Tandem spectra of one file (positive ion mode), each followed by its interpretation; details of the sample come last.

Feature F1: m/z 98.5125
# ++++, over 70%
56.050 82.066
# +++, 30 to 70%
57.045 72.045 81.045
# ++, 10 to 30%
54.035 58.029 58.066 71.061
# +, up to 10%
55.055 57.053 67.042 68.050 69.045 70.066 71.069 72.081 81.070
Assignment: No confident formula. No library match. Eluted at 721 s.

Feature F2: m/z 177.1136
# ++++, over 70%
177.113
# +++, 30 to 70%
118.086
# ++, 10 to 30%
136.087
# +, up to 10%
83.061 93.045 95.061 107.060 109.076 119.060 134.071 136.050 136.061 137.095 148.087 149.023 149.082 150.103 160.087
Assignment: The ion is C9H13N4+. Estimated probability 0.96. Eluted at 725 s.
Assigned peaks: 83.061 C4H7N2+ loss of C5H6N2; 93.045 C5H5N2+ loss of C4H8N2; 95.061 C5H7N2+ loss of C4H6N2; 107.060 C6H7N2+ loss of C3H6N2; 119.060 C7H7N2+ loss of C2H6N2; 134.071 C7H8N3+ loss of C2H5N; 136.087 C7H10N3+ loss of C2H3N; 137.095 C7H11N3+•; 148.087 C8H10N3+ loss of CH3N; 149.082 C7H9N4+ loss of C2H4; 150.103 C8H12N3+ loss of HCN; 160.087 C9H10N3+ loss of NH3; 177.113 C9H13N4+ (precursor)

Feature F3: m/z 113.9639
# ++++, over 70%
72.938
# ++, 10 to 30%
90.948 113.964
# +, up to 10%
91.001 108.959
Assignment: Reads as iron adduct ion (FeC2H4NO+). Estimated probability 0.97. Eluted at 732 s.

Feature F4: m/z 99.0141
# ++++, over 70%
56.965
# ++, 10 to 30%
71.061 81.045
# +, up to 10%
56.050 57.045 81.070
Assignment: No confident formula. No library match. Eluted at 734 s.

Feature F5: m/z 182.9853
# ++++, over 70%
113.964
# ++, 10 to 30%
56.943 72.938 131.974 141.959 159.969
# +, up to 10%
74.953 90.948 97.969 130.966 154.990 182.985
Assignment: Reads as inorganic or metal-containing ion. Estimated probability 0.80. Eluted at 737 s.

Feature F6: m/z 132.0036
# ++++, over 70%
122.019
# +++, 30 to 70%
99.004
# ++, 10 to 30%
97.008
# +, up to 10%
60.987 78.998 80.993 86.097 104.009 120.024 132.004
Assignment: Reads as magnesium adduct ion (MgC4H5O2Na+). Estimated probability 0.94. Eluted at 738 s.

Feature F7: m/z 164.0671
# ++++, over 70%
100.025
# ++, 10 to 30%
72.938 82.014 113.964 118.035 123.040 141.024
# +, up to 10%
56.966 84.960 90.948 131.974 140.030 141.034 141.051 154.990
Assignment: Reads as magnesium adduct ion (MgC6H10N3O+). Estimated probability 0.56. Eluted at 738 s.

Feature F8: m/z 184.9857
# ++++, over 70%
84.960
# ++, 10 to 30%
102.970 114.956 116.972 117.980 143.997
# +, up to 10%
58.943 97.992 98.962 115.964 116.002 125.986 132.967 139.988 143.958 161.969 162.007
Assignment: Reads as inorganic or metal-containing ion. Estimated probability 0.80. Eluted at 739 s.

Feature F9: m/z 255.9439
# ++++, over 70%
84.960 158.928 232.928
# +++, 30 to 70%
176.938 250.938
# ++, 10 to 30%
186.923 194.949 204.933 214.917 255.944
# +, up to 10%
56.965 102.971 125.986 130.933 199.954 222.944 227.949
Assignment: Reads as inorganic or metal-containing ion. Estimated probability 0.80. Eluted at 742 s.

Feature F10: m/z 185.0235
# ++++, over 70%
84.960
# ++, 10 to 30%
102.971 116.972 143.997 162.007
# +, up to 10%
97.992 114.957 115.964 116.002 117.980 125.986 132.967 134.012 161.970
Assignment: Reads as calcium adduct ion (CaC5H9N2O3+). Estimated probability 0.93. Eluted at 743 s.

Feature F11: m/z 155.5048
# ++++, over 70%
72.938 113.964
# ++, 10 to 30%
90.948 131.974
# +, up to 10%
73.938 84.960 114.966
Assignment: Reads as inorganic or metal-containing ion. Estimated probability 0.80. Eluted at 743 s.

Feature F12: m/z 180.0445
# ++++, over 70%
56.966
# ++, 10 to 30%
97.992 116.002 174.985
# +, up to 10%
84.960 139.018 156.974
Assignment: Reads as calcium adduct ion (CaC6H10N3O+). Estimated probability 0.59. Eluted at 743 s.

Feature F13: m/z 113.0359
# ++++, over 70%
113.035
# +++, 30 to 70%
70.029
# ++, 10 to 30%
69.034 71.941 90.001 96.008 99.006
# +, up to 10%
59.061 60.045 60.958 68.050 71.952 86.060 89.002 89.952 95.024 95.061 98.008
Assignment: Precursor loses NH3 to 96.008, HNCO to 70.029. By mass alone: 96.008 C4H2NO2+, 70.029 C3H4NO+. No confident formula. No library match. Eluted at 744 s.

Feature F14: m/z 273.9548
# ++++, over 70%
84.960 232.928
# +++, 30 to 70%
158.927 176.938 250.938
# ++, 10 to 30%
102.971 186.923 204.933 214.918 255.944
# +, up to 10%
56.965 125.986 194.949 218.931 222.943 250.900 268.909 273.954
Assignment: Reads as inorganic or metal-containing ion. Estimated probability 0.80. Eluted at 745 s.

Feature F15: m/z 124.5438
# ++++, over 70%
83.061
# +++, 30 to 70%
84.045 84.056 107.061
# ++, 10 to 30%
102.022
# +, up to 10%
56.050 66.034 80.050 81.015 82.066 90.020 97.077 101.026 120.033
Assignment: No confident formula. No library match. Eluted at 745 s.

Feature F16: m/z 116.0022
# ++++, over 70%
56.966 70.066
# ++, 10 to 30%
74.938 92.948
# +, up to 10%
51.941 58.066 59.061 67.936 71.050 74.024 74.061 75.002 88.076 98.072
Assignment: No confident formula. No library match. Eluted at 746 s.

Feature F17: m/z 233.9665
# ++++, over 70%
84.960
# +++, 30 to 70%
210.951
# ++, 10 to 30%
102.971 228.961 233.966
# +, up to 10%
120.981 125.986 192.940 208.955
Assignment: Reads as inorganic or metal-containing ion. Estimated probability 0.80. Eluted at 748 s.

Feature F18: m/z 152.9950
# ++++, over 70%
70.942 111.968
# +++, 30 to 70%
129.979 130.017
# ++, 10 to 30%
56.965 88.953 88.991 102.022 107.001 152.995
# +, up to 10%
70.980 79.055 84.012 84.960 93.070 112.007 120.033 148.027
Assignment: Reads as inorganic or metal-containing ion. Estimated probability 0.80. Eluted at 749 s.

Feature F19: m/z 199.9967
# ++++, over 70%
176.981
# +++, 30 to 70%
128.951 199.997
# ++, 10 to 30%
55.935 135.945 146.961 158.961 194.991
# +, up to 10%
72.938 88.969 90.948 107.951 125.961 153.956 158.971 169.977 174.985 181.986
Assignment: Reads as inorganic or metal-containing ion. Estimated probability 0.80. Eluted at 750 s.

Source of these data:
MS platform: Q Exactive Plus
Run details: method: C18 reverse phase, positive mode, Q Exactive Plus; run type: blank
Title: Universtiy of Oklahoma USA soils 2019
